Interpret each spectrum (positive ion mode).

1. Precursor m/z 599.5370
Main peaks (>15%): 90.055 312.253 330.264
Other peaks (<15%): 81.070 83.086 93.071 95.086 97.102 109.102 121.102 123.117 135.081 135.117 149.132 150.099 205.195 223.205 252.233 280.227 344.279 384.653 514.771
Tentatively 2-(8-octadecanoyloxypentadecanoylamino)acetic acid, CCCCCCCCCCCCCCCCCC(=O)OC(CCCCCCC)CCCCCCC(=O)NCC(=O)O or a related isomer (C35H67NO5, [M+NH4]+). Class: Carboxylic acids and derivatives. Estimated probability 0.51. Retention 12.9 min.
Peaks: 83.086 C6H11+ | 90.055 C3H8NO2+ | 95.086 C7H11+ | 97.102 C7H13+ | 109.102 C8H13+ | 123.117 C9H15+ | 149.132 C11H17+ | 205.195 C15H25+ | 223.205 C15H27O+ | 280.227 C17H30NO2+ | 312.253 C18H34NO3+ | 330.264 C18H36NO4+

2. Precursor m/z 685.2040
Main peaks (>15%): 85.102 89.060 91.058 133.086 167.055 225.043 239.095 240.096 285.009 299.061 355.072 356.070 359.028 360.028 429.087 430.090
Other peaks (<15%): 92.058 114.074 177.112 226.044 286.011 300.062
Not annotated. Retention 12.5 min.

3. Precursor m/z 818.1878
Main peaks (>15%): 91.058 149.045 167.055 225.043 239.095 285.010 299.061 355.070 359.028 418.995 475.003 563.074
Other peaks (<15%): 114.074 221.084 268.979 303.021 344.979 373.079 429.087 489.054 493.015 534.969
Likely siloxane background ion. Estimated probability 0.95. Retention 11.2 min.

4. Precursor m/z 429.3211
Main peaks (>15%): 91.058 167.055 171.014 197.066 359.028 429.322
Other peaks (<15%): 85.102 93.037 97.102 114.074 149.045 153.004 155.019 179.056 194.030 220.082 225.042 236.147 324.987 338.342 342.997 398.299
Tentative composition C24H45O6+. This ion alone may not settle the call. Some main peaks are unassigned, so the spectrum may be mixed. Retention 11.5 min.

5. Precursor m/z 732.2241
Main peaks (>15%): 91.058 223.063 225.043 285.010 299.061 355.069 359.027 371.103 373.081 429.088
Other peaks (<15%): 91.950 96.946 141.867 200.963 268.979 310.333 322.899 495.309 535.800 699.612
Likely siloxane background ion. Estimated probability 0.95. Retention 11.2 min.

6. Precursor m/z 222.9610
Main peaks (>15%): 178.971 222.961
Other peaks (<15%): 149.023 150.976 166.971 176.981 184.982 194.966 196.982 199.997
Likely inorganic or metal-containing ion. Estimated probability 0.80. Retention 0.6 min.

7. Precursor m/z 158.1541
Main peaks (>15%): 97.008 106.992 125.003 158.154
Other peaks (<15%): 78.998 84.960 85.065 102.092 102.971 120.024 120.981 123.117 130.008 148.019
Tentative composition C9H20NO+. The call may need more than this one scan. Retention 0.9 min.

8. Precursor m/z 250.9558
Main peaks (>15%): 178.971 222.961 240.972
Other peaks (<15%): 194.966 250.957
Likely inorganic or metal-containing ion. Estimated probability 0.80. Retention 0.6 min.

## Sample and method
Source given for the study: environmental samples
Acquired on: Q Exactive
Setting: surface seawater, pier
Material: seawater dissolved organic matter
Method: acidic mobile phase
Title: 2D-DOM I
Keywords: DOM, Metabolomics, Non-targted Metabolomics
